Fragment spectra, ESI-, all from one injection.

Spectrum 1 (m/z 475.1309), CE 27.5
strong (>30%): 115.0038 [C4H3O4-] 133.0143 [C4H5O5-]
medium (5-30%): 71.0139 [C3H3O2-] 72.9932 [C2HO3-] 132.0303 133.0507 [C5H9O4-]
weak (<5%): 89.0245 [C3H5O3-]
Annotation: Tentative composition C16H27O16-. Confidence 0.51.

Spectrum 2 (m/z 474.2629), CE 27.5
strong (>30%): 78.9590 [O3P-] 474.2628 [C23H41NO7P- (precursor)]
medium (5-30%): 96.9695 [H2O4P-] 152.9958 [C3H6O5P-] 171.0064 [C3H8O6P-]
Annotation: [M-H]- of C23H42NO7P; a weak lead is GP-NAE 18:3, CCC=CCC=CCC=CCCCCCCCC(=O)NCCOP(=O)(O)OCC(O)CO or something close to it. Likely class: Glycerophospholipids. Confidence 0.58.
Structure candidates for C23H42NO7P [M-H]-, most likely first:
0.58 GP-NAE 18:3, CCC=CCC=CCC=CCCCCCCCC(=O)NCCOP(=O)(O)OCC(O)CO
0.06 CCC=CCC=CCC=CCCCCCCCC(=O)C(CN)OP(=O)(O)OCC(O)CO
0.36 other

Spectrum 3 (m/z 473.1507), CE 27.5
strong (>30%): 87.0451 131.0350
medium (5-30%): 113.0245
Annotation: Fragments with one fitting formula: 131.0350 C5H7O4-, 113.0245 C5H5O3-, 87.0451 C4H7O2-.

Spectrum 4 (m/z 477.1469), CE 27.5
strong (>30%): 135.0300 [C4H7O5-]
medium (5-30%): 75.0087 [C2H3O3-] 87.0088 [C3H3O3-] 115.0037 [C4H3O4-] 133.0143 [C4H5O5-]
weak (<5%): 71.0139 [C3H3O2-] 89.0245 [C3H5O3-]
Annotation: Tentative composition C16H29O16-. Confidence 0.57.

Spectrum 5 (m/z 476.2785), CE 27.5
strong (>30%): 78.9590 [O3P-] 476.2786 [C23H43NO7P- (precursor)]
medium (5-30%): 96.9696 [H2O4P-] 152.9958 [C3H6O5P-] 171.0063 [C3H8O6P-]
Annotation: Likely GP-NAE 18:2, CCCCCC=CCC=CCCCCCCCC(=O)NCCOP(=O)(O)OCC(O)CO or a close isomer (C23H44NO7P, [M-H]-). Likely class: Glycerophospholipids. Confidence 0.78.
Structure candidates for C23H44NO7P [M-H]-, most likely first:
0.78 GP-NAE 18:2, CCCCCC=CCC=CCCCCCCCC(=O)NCCOP(=O)(O)OCC(O)CO
0.22 other

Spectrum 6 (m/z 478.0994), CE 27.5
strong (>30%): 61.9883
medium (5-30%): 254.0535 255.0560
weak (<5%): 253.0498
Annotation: Not annotated.

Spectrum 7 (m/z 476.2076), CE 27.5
strong (>30%): 85.0407 [C3H5N2O-] 128.0354 [C5H6NO3-] 157.0619 [C6H9N2O3-] 320.0926 [C11H18N3O6S-]
medium (5-30%): 87.0564 [C3H7N2O-] 88.0405 [C3H6NO2-] 102.0018 [C3H4NOS-] 127.0514 [C5H7N2O2-] 152.0833 [C7H10N3O-] 168.0063 174.0229 [C6H8NO3S-] 179.0461 [C8H7N2O3-] 196.0729 [C8H10N3O3-] 286.1049 [C11H16N3O6-]
Annotation: [M-H]- of C20H35N3O8S; a weak lead is CCCCCCC(O)C(CC=O)SCC(NC(=O)CCC(N)C(=O)O)C(=O)NCC(=O)O or something close to it. Likely class: Carboxylic acids and derivatives. Confidence 0.50.

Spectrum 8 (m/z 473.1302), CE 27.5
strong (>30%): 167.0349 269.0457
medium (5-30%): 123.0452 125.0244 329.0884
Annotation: Fragments with one fitting formula: 125.0244 C6H5O3-, 123.0452 C7H7O2-.

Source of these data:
Species named by the depositors: Glycine max
MS platform: Q Exactive
Project: Reference metabolome of Glycine max, several tissues, redundant spectra removed
